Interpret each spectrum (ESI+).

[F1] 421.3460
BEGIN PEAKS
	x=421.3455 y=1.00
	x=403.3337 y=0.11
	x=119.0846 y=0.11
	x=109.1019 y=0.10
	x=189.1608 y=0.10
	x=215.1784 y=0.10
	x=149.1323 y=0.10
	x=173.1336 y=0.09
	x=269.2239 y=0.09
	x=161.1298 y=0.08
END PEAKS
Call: Neutral losses: H2O to 403.3337. Peaks explained: 403.3337 C30H43+, 215.1784 C16H23+, 119.0846 C9H11+. Best ion formula, uncertain: C30H45O+. Observed at 511 s.

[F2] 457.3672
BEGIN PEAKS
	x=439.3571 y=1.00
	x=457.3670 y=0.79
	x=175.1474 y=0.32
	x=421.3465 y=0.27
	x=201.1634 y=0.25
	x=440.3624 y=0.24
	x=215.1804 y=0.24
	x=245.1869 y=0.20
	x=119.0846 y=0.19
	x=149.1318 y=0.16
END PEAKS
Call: Neutral losses: H2O to 439.3571, 2 H2O to 421.3465. Fragments: 439.3571 C30H47O2+, 421.3465 C30H45O+, 175.1474 C13H19+. C30H49O3+; most likely C30H48O3 as [M+H]+. No structure assigned. Observed at 512 s.

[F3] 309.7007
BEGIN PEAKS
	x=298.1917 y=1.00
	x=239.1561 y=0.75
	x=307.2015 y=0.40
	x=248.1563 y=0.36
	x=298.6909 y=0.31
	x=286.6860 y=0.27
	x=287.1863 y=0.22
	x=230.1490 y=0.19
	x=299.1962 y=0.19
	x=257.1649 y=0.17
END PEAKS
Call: No annotation. Observed at 512 s.

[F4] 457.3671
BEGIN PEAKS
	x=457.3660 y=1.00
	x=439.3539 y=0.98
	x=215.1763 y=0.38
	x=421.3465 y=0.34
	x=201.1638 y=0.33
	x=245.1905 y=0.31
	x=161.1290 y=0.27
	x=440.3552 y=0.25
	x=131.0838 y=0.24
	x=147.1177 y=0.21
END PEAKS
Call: Neutral losses: 2 H2O to 421.3465. Best ion formula, uncertain: C30H49O3+. A better scan would help confirm this. Observed at 512 s.

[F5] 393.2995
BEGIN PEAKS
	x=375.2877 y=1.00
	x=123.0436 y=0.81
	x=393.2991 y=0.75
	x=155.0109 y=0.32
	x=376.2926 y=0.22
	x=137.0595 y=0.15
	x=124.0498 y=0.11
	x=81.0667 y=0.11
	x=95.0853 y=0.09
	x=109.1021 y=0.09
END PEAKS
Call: Neutral losses: H2O to 375.2877. Fragments: 375.2877 C24H39O3+, 123.0436 C7H7O2+. C24H41O4+; most likely C24H40O4 as [M+H]+. No structure assigned. Observed at 513 s.

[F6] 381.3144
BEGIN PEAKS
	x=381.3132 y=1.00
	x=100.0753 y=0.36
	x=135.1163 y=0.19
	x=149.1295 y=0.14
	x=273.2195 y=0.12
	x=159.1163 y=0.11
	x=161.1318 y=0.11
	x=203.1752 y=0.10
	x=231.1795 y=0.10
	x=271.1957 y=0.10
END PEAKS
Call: Best ion formula, uncertain: C27H41O+. A better scan would help confirm this. Observed at 513 s.

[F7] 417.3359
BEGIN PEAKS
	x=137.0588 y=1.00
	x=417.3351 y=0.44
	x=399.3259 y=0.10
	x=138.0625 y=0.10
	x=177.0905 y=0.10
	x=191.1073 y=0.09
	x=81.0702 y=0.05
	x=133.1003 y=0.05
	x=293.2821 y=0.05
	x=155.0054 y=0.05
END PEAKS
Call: Fragment formulas: 399.3259 C27H43O2+, 137.0588 C8H9O2+. C27H45O3+; most likely C27H44O3 as [M+H]+. No structure assigned. Observed at 514 s.

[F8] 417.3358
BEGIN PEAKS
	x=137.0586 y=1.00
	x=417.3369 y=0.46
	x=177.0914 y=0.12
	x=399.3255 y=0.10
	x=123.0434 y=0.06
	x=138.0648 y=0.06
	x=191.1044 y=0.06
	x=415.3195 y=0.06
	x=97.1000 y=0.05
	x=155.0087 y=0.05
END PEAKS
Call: Neutral losses: H2O to 399.3255. Fragment formulas: 399.3255 C27H43O2+, 137.0586 C8H9O2+, 123.0434 C7H7O2+, 97.1000 C7H13+. The ion is C27H45O3+. Observed at 514 s.
Candidates for C27H46O4 [M+H-H2O]+, with the chance of each: [16]-Gingerol, CCCCCCCCCCCCCCCC(O)CC(=O)CCc1ccc(O)c(OC)c1, p=0.20 | other, p=0.80

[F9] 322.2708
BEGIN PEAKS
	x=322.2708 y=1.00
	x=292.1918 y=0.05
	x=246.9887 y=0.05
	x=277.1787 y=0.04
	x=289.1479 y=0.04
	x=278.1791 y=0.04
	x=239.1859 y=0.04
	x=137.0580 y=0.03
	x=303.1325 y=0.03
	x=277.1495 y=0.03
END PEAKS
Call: The ion is C18H37NNaO2+. Another ion of the same compound would help confirm this. Observed at 515 s.

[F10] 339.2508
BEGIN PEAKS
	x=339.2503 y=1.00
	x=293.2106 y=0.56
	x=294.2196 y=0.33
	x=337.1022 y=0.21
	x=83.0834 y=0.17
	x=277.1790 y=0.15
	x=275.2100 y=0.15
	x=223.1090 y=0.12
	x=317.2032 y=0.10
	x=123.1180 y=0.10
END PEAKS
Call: Best ion formula, uncertain: C20H35O4+. A better scan would help confirm this. Observed at 516 s.

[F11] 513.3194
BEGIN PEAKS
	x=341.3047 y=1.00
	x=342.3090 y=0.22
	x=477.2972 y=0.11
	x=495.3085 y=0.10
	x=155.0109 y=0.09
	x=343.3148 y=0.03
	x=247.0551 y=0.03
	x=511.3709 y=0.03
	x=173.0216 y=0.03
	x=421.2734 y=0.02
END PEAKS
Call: Neutral losses: 2 H2O to 477.2972. Tentatively the lipid LPG 18:0 (C24H49O9P, [M+H]+). A better scan would help confirm this. Observed at 517 s.

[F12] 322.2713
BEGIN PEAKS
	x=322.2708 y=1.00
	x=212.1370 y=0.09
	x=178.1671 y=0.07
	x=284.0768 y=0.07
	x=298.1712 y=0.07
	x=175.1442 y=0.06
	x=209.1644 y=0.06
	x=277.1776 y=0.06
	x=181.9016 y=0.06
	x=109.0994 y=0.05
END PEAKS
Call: The ion is C18H37NNaO2+. Another ion of the same compound would help confirm this. Observed at 517 s.

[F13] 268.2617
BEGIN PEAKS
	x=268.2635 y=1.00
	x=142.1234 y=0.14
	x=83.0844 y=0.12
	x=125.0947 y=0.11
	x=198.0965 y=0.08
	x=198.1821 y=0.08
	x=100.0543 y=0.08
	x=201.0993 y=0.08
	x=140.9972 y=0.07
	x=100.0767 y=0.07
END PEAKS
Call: Best ion formula, uncertain: C17H34NO+. A better scan would help confirm this. Observed at 517 s.

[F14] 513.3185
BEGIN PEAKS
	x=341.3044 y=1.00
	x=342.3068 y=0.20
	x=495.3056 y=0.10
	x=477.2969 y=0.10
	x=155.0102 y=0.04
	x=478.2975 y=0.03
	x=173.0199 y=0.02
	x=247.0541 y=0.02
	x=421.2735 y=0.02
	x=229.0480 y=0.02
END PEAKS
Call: Neutral losses: H2O to 495.3056. Fragment formulas: 495.3056 C24H48O8P+, 477.2969 C24H46O7P+, 341.3044 C21H41O3+, 155.0102 C3H8O5P+. Probably LPG 18:0, C24H49O9P, as [M+H]+. Observed at 518 s.

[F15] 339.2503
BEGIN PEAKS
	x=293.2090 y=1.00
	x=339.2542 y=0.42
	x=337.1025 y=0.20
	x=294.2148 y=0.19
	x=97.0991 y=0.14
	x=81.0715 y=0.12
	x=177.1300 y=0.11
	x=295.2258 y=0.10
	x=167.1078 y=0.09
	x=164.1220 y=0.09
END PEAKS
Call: Neutral losses: C2H6O to 293.2090. Best ion formula, uncertain: C20H35O4+. A better scan would help confirm this. Observed at 518 s.

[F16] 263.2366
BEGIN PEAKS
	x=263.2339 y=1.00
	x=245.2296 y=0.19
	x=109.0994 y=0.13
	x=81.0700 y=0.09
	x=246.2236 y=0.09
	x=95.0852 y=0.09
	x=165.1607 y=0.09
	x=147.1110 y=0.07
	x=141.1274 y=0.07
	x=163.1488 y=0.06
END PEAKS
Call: Fragments with one fitting formula: 141.1274 C9H17O+, 95.0852 C7H11+, 81.0700 C6H9+. Observed at 522 s.

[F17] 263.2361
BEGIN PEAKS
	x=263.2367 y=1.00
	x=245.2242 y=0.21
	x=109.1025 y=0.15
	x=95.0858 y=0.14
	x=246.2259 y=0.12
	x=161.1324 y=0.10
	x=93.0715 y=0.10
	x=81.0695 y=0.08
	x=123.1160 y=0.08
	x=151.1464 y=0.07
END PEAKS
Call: Neutral losses: H2O to 245.2242. Peaks explained: 245.2242 C18H29+, 161.1324 C12H17+, 95.0858 C7H11+, 81.0695 C6H9+. The ion is C18H31O+. Possibly formed in the source. Observed at 524 s.

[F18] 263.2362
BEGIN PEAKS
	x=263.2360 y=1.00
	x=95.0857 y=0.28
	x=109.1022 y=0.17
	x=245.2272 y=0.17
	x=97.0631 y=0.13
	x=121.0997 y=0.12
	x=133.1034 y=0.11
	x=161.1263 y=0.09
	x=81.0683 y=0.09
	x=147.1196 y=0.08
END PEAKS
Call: Fragments: 121.0997 C9H13+, 95.0857 C7H11+. The ion is C18H31O+. Possibly formed in the source. Observed at 525 s.

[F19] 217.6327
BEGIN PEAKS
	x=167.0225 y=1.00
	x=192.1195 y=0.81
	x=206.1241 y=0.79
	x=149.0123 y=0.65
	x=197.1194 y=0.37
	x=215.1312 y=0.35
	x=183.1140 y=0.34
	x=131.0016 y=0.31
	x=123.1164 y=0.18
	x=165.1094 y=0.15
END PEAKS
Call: No annotation. Observed at 525 s.

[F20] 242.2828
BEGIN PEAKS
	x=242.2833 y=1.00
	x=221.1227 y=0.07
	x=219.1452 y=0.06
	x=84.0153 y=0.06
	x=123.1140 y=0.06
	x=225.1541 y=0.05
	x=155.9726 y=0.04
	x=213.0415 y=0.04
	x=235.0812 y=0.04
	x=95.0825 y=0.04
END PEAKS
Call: Best ion formula, uncertain: C16H36N+. A better scan would help confirm this. Observed at 527 s.

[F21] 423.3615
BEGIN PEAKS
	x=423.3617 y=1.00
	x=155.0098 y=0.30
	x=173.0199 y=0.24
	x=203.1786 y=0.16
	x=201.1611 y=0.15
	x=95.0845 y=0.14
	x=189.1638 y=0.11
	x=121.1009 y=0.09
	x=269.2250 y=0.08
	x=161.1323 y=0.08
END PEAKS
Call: The ion is C30H47O+. A better scan would help confirm this. Observed at 527 s.

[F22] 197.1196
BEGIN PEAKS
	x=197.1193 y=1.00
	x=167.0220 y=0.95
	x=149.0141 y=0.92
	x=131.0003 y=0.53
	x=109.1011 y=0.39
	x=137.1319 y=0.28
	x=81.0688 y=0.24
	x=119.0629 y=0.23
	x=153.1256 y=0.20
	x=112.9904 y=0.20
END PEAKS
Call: No confident match or formula. Observed at 528 s.

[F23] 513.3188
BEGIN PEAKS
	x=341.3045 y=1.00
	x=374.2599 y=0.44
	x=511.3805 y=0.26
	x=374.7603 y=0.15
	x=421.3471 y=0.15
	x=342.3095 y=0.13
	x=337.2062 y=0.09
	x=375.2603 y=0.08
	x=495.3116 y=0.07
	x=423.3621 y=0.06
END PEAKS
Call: Best ion formula, uncertain: C24H50O9P+. A better scan would help confirm this. Observed at 528 s.

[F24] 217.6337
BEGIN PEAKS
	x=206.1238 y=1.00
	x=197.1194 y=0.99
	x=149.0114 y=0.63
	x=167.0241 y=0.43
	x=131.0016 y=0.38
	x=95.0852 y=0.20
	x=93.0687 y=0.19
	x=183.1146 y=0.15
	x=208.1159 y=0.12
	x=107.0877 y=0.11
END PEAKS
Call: No annotation. Observed at 528 s.

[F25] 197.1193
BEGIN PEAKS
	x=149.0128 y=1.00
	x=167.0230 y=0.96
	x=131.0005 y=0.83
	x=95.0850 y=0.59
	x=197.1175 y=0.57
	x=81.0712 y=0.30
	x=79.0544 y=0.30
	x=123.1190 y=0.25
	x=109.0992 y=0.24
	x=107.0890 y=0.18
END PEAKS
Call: Neutral losses: C2H2O3 to 123.1190. Fragments with one fitting formula: 79.0544 C6H7+. Observed at 529 s.

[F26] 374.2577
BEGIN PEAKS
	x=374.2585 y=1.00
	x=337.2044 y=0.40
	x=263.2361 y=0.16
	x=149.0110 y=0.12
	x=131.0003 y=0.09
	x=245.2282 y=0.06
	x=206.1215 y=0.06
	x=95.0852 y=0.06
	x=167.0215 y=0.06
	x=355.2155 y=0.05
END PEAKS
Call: Fragments with one fitting formula: 95.0852 C7H11+. Observed at 529 s.

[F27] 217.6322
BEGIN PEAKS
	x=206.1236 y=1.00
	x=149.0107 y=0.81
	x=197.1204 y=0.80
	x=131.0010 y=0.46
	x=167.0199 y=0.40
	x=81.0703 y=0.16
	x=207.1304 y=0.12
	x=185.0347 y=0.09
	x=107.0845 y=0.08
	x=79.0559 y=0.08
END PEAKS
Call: Unknown. Observed at 529 s.

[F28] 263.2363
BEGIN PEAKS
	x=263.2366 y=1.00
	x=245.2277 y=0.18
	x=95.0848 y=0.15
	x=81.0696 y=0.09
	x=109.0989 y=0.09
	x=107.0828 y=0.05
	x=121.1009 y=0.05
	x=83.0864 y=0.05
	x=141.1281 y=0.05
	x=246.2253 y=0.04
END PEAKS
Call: Peaks explained: 121.1009 C9H13+, 95.0848 C7H11+, 81.0696 C6H9+. The ion is C18H31O+. Observed at 530 s.

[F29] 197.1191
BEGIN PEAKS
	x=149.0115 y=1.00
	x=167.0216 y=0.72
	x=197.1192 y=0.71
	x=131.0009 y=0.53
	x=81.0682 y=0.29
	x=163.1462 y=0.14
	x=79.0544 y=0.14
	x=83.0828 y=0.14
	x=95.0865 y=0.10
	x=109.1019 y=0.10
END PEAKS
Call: Fragments with one fitting formula: 79.0544 C6H7+. Observed at 530 s.

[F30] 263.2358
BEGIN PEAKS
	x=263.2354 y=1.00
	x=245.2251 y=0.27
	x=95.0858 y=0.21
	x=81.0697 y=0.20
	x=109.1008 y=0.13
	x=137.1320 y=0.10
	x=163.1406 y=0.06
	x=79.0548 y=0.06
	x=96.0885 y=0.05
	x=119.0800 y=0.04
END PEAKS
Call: Neutral losses: H2O to 245.2251. The ion is C18H31O+. A better scan would help confirm this. Observed at 531 s.

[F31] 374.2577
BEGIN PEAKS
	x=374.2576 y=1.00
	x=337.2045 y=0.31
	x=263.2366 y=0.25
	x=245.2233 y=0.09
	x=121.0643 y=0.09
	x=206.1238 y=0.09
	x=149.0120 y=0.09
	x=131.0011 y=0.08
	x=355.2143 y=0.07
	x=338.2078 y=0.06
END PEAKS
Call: Fragments with one fitting formula: 121.0643 C8H9O+. Observed at 532 s.

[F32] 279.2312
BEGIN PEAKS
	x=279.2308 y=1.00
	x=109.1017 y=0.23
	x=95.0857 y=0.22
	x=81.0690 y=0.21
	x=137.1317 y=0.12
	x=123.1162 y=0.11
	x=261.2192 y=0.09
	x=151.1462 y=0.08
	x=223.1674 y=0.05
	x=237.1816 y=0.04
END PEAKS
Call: Neutral losses: H2O to 261.2192, C4H8 to 223.1674. Fragments: 261.2192 C18H29O+, 137.1317 C10H17+, 123.1162 C9H15+, 109.1017 C8H13+, 95.0857 C7H11+, 81.0690 C6H9+. Probably FA 18:3, C18H30O2, as [M+H]+. Observed at 533 s.

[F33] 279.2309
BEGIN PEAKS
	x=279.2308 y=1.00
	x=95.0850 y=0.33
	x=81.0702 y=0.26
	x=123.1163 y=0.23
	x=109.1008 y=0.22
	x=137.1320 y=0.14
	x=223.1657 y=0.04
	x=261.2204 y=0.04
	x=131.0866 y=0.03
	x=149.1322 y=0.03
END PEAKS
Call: Neutral losses: H2O to 261.2204. Fragments: 95.0850 C7H11+, 81.0702 C6H9+. Probably FA 18:3, C18H30O2, as [M+H]+. Observed at 534 s.

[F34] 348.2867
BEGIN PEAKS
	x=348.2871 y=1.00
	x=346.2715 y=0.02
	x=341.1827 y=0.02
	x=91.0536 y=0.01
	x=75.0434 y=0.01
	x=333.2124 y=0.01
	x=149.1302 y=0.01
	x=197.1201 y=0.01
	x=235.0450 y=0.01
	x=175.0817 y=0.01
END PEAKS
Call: The ion is C20H39NNaO2+. Another ion of the same compound would help confirm this. Observed at 535 s.

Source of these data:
Sample origin: Mus musculus
Acquired on: maXis
Material: feces
Treatment: saline, Streptococcus
Title: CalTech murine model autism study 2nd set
